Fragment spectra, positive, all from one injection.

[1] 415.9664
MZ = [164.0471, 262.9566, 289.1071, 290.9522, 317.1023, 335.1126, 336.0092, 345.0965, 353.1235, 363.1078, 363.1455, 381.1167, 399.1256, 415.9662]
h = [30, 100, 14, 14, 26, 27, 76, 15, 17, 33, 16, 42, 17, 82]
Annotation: Neutral losses: SO3 to 336.0092. Formula: undetermined. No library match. Elutes at 194 s.

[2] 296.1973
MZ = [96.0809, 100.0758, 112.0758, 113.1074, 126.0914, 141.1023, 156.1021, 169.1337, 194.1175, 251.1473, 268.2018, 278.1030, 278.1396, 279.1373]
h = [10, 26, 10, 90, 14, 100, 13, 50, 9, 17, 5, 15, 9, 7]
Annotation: Formula candidates: C15H26N3O3+, score 0.73. If C15H26N3O3+: peaks explained: 268.2018 C14H26N3O2+, 194.1175 C11H16NO2+, 169.1337 C9H17N2O+, 156.1021 C8H14NO2+, 141.1023 C7H13N2O+, 126.0914 C7H12NO+, 113.1074 C6H13N2+, 112.0758 C6H10NO+, 100.0758 C5H10NO+, 96.0809 C6H10N+. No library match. Elutes at 195 s.

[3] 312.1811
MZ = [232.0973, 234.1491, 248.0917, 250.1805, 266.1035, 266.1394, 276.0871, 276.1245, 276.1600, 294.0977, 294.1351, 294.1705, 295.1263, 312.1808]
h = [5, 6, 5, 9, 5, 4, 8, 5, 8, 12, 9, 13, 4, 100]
ion = ["C13H14NO3+ (C3H12O2 lost)", "C14H20NO2+ (C2H6O3 lost)", "", "C15H24NO2+ (CH2O3 lost)", "", "C14H20NO4+ (C2H6O lost)", "", "", "C16H22NO3+ (2 H2O lost)", "", "", "C16H24NO4+ (H2O lost)", "", "C16H26NO5+ precursor"]
Annotation: Best ion formula, uncertain: C16H26NO5+. Elutes at 196 s.

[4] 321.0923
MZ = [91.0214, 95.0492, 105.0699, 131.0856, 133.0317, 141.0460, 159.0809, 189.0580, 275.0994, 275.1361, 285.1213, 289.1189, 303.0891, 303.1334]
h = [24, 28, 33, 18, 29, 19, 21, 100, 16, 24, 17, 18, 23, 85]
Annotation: Probably not a sample metabolite as such: calcium adduct ion, CaC11H23NO5S+. Elutes at 197 s.

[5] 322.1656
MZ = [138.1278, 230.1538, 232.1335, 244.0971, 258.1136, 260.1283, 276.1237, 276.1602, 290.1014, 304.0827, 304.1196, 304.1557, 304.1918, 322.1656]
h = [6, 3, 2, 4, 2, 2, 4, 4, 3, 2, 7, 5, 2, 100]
ion = ["C9H16N+ (C8H8O5 lost)", "C15H20NO+ (C2H4O4 lost)", "C14H18NO2+ (C3H6O3 lost)", "C14H14NO3+ (C3H10O2 lost)", "C15H16NO3+ (C2H8O2 lost)", "C15H18NO3+ (C2H6O2 lost)", "C15H18NO4+ (C2H6O lost)", "C16H22NO3+ (CH2O2 lost)", "", "", "", "", "", "C17H24NO5+ precursor"]
Annotation: Likely formula C17H23NO5 ([M+H]+, ion C17H24NO5+). Elutes at 202 s.

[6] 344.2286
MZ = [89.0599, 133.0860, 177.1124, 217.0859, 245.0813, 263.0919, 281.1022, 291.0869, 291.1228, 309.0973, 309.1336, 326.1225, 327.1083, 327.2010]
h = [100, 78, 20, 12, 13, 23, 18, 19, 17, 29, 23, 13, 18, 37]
ion = ["C4H9O2+", "C6H13O3+", "C8H17O4+ (C6H17NO4 lost)", "", "", "", "", "", "", "", "", "", "", "C14H31O8+ (NH3 lost)"]
Annotation: Likely heptaethylene glycol, OCCOCCOCCOCCOCCOCCOCCO or a close isomer (C14H30O8, [M+NH4]+). Elutes at 203 s.

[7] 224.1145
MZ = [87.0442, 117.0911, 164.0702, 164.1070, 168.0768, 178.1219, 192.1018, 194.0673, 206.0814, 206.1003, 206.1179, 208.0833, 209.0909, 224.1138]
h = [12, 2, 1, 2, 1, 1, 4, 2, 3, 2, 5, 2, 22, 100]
ion = ["C4H7O2+ (C5H7N5 lost)", "", "", "", "C7H10N3O2+ (C2H4N2 lost)", "", "", "C7H8N5O2+ (C2H6 lost)", "", "", "", "C8H10N5O2+ (CH4 lost)", "C8H11N5O2+•", "C9H14N5O2+ precursor"]
Annotation: Likely formula C9H13N5O2 ([M+H]+, ion C9H14N5O2+). Elutes at 206 s.

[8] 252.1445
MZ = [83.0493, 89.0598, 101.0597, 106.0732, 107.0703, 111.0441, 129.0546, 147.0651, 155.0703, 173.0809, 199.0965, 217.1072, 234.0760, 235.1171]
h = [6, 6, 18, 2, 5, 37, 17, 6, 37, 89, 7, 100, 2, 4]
ion = ["C5H7O+ (C5H15NO5 lost)", "C4H9O2+ (C6H13NO4 lost)", "C5H9O2+ (C5H13NO4 lost)", "", "C4H11O3+ (C6H11NO3 lost)", "C6H7O2+ (C4H15NO4 lost)", "C6H9O3+ (C4H13NO3 lost)", "C6H11O4+ (C4H11NO2 lost)", "C8H11O3+ (C2H11NO3 lost)", "C8H13O4+ (C2H9NO2 lost)", "C10H15O4+ (2 H2O + NH3 lost)", "C10H17O5+ (H2O + NH3 lost)", "", "C10H19O6+ (NH3 lost)"]
Annotation: [M+NH4]+ of C10H18O6; best candidate, uncertain: 6-[2-(2-hydroxyethoxy)ethoxy]-6-oxohexanoic acid, O=C(O)CCCCC(=O)OCCOCCO. Elutes at 212 s.
Chance of each structure for C10H18O6 [M+NH4]+: 0.64 6-[2-(2-hydroxyethoxy)ethoxy]-6-oxohexanoic acid, O=C(O)CCCCC(=O)OCCOCCO; 0.15 bis(2-hydroxyethyl) hexanedioate, O=C(CCCCC(=O)OCCO)OCCO; 0.21 none of these

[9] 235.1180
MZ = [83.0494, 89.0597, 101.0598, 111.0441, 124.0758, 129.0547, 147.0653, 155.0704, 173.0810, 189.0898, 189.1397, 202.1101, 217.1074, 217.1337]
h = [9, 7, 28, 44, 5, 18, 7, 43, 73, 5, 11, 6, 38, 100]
ion = ["C5H7O+ (C5H12O5 lost)", "C4H9O2+ (C6H10O4 lost)", "C5H9O2+ (C5H10O4 lost)", "C6H7O2+ (C4H12O4 lost)", "", "C6H9O3+ (C4H10O3 lost)", "C6H11O4+ (C4H8O2 lost)", "C8H11O3+ (C2H8O3 lost)", "C8H13O4+ (C2H6O2 lost)", "", "", "", "C10H17O5+ (H2O lost)", ""]
Annotation: Likely formula C10H18O6 ([M+H]+, ion C10H19O6+). Elutes at 214 s.
Chance of each structure for C10H18O6 [M+H]+: 0.53 6-[2-(2-hydroxyethoxy)ethoxy]-6-oxohexanoic acid, O=C(O)CCCCC(=O)OCCOCCO; 0.18 bis(2-hydroxyethyl) hexanedioate, O=C(CCCCC(=O)OCCO)OCCO; 0.29 none of these

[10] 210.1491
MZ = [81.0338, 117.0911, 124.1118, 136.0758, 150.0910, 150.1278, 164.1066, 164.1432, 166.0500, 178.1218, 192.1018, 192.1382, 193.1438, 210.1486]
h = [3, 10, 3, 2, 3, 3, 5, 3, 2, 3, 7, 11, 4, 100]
ion = ["C5H5O+ (C7H15NO lost)", "C6H13O2+ (C6H7N lost)", "C8H14N+ (C4H6O2 lost)", "C8H10NO+ (C4H10O lost)", "C9H12NO+ (C3H8O lost)", "C10H16N+ (C2H4O2 lost)", "C10H14NO+ (C2H6O lost)", "C11H18N+ (CH2O2 lost)", "", "C11H16NO+ (CH4O lost)", "", "C12H18NO+ (H2O lost)", "", "C12H20NO2+ precursor"]
Annotation: The ion is C12H20NO2+. This scan alone may not settle the call. Elutes at 217 s.

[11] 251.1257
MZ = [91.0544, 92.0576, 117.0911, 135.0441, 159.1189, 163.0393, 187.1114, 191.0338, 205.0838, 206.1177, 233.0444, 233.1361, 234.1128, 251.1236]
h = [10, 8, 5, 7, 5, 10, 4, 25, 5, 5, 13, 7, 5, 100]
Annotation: Neutral losses: C2H6O to 205.0838. Small ions: 117.0911 C6H13O2+. Formula: undetermined. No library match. Elutes at 219 s.

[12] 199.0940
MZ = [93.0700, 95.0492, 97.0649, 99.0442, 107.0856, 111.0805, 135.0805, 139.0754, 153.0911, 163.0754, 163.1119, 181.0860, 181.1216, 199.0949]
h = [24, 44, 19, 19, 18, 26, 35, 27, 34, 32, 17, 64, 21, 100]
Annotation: Formula: undetermined. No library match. Elutes at 226 s.

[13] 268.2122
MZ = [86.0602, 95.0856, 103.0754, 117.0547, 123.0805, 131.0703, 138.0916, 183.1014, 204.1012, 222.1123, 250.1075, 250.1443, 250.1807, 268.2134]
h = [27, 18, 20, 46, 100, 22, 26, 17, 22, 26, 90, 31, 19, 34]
ion = ["", "C7H11+ (C5H19NO5 lost)", "C5H11O2+ (C7H19NO3 lost)", "C5H9O3+ (C7H21NO2 lost)", "C8H11O+ (C4H19NO4 lost)", "C6H11O3+ (C6H19NO2 lost)", "", "", "", "", "", "", "", "C12H30NO5+ precursor"]
Annotation: Best ion formula, uncertain: C12H30NO5+. This spectrum alone may not be enough to confirm it. Elutes at 226 s.

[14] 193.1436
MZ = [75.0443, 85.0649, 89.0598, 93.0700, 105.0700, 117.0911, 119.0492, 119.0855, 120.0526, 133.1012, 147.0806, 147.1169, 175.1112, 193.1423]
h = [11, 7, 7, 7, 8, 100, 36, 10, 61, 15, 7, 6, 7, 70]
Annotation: The ion is C9H21O4+. This scan alone may not settle the call. Elutes at 228 s.

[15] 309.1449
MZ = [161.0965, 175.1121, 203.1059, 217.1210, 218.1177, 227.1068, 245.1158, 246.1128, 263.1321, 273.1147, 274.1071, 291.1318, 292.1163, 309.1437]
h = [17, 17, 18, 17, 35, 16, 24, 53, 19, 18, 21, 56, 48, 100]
ion = ["C11H13O+ (C4H8N2O4 lost)", "C12H15O+ (C3H6N2O4 lost)", "C13H15O2+ (C2H6N2O3 lost)", "", "C13H16NO2+ (C2H5NO3 lost)", "", "", "C14H16NO3+ (CH5NO2 lost)", "", "", "C15H16NO4+ (H2O + NH3 lost)", "", "", "C15H21N2O5+ precursor"]
Annotation: The ion is C15H21N2O5+. Elutes at 234 s.

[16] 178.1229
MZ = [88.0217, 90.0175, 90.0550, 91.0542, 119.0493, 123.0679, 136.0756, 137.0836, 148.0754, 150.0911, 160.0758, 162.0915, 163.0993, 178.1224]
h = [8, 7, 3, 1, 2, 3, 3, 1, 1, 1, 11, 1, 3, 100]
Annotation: The ion is C11H16NO+. Elutes at 235 s.

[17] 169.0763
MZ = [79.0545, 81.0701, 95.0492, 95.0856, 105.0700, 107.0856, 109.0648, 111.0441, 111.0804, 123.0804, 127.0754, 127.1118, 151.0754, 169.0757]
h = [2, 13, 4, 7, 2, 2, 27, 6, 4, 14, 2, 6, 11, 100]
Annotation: Small ions: 107.0856 C8H11+, 105.0700 C8H9+, 95.0856 C7H11+, 81.0701 C6H9+, 79.0545 C6H7+. Formula: undetermined. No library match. Elutes at 235 s.

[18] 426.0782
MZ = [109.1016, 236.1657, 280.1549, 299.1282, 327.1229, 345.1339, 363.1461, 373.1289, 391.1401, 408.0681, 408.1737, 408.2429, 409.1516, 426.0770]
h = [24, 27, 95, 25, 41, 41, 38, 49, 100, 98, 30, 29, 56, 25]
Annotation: Neutral losses: H2O to 408.0681. Small ions: 109.1016 C8H13+. Formula: undetermined. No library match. Elutes at 249 s.

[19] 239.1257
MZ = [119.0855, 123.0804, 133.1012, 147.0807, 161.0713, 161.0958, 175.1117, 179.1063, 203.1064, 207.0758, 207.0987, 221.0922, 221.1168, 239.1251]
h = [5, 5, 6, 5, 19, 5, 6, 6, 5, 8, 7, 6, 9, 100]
ion = ["C9H11+ (C2H9NaO4 lost)", "C8H11O+ (C3H9NaO3 lost)", "C10H13+ (CH7NaO4 lost)", "C10H11O+ (CH9NaO3 lost)", "", "C11H13O+ (H7NaO3 lost)", "", "C11H15O2+ (H5NaO2 lost)", "", "", "C10H16NaO3+ (CH4O lost)", "", "", "C11H20NaO4+ precursor"]
Annotation: Likely formula C11H20O4 ([M+Na]+, ion C11H20NaO4+). Elutes at 256 s.

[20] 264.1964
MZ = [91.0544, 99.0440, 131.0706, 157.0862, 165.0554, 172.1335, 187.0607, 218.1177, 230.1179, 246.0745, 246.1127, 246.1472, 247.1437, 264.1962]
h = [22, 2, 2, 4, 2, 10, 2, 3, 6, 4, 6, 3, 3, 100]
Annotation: The ion is C16H26NO2+. Elutes at 263 s.

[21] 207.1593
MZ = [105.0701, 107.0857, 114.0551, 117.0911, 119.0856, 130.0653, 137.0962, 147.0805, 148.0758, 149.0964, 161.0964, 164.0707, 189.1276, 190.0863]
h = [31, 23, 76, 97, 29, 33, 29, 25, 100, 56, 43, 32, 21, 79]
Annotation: The ion is C10H23O4+. This scan alone may not settle the call. Much of the strong signal is not assigned to this ion. Elutes at 265 s.

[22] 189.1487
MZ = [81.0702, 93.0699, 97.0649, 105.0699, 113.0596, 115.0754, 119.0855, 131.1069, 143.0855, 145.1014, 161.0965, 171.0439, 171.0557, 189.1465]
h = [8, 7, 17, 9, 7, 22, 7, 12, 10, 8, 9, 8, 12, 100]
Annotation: Small ions: 131.1069 C7H15O2+, 115.0754 C6H11O2+. Formula: undetermined. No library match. Elutes at 272 s.

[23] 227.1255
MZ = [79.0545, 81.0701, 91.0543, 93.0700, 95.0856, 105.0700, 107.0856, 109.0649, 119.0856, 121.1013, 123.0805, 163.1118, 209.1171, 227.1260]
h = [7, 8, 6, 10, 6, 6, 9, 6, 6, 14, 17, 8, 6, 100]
ion = ["C6H7+ (C4H13NaO4 lost)", "C6H9+ (C4H11NaO4 lost)", "C7H7+ (C3H13NaO4 lost)", "C7H9+ (C3H11NaO4 lost)", "C7H11+ (C3H9NaO4 lost)", "C8H9+ (C2H11NaO4 lost)", "C8H11+ (C2H9NaO4 lost)", "C7H9O+ (C3H11NaO3 lost)", "C9H11+ (CH9NaO4 lost)", "C9H13+ (CH7NaO4 lost)", "C8H11O+ (C2H9NaO3 lost)", "", "", "C10H20NaO4+ precursor"]
Annotation: Best ion formula, uncertain: C10H20NaO4+. Elutes at 273 s.

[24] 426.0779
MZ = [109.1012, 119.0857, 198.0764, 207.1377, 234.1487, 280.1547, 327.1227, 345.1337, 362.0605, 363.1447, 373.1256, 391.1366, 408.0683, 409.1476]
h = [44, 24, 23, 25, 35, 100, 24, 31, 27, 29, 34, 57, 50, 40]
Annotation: Neutral losses: CH2O2 + H2O to 362.0605. Small ions: 119.0857 C9H11+, 109.1012 C8H13+. Formula: undetermined. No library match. Elutes at 283 s.

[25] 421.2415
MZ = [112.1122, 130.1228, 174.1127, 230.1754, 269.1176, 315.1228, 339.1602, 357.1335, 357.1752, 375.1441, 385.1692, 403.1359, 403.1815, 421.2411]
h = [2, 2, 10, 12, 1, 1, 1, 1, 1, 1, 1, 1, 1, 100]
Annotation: Best ion formula, uncertain: C18H38NaO9+. Another ion of the same compound would help confirm this. Elutes at 285 s.

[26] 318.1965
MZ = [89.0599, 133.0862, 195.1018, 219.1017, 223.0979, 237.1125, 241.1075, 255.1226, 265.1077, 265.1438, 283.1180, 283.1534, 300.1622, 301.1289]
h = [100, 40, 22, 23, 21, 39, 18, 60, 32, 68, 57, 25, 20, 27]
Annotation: Small ions: 89.0599 C4H9O2+. Possible markers: 89.0599 (polyethylene glycol unit). Formula: undetermined. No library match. Elutes at 285 s.

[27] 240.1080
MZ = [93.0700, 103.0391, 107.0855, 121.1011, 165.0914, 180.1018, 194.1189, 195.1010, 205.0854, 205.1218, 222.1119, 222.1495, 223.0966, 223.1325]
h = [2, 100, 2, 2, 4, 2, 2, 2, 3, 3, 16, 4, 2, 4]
ion = ["", "C4H7O3+ (C4H11NO4 lost)", "", "", "", "", "", "", "", "", "", "", "", ""]
Annotation: Best ion formula, uncertain: C8H18NO7+. Elutes at 286 s.

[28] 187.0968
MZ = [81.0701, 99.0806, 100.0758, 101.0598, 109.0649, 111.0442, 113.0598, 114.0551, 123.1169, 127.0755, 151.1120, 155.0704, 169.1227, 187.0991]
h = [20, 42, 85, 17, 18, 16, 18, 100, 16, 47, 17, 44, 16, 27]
ion = ["C6H9+ (C3H6O4 lost)", "C6H11O+ (C3H4O3 lost)", "", "C5H9O2+ (C4H6O2 lost)", "C7H9O+ (C2H6O3 lost)", "C6H7O2+ (C3H8O2 lost)", "C6H9O2+ (C3H6O2 lost)", "", "", "C7H11O2+ (C2H4O2 lost)", "", "C8H11O3+ (CH4O lost)", "", ""]
Annotation: The ion is C9H15O4+. Elutes at 290 s.

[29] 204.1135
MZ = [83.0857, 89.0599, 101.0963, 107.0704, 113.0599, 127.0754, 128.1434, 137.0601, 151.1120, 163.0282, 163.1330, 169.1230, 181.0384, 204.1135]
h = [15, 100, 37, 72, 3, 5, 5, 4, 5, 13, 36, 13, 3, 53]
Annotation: Small ions: 151.1120 C10H15O+, 128.1434 C8H18N+, 127.0754 C7H11O2+, 101.0963 C6H13O+, 83.0857 C6H11+. Formula: undetermined. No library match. Elutes at 292 s.

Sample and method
Source given for the study: environmental samples
Mass spectrometer: Q Exactive
Study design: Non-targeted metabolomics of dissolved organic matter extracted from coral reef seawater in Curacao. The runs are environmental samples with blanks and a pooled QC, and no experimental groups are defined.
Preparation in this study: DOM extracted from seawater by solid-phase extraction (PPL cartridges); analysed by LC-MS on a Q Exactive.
Method: Q Exactive LC-MS
Setting: coral reef
Material: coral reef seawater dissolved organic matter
Extract: solid-phase extraction (PPL)
Data set: DOM - Curacao Coral Reef
Accession: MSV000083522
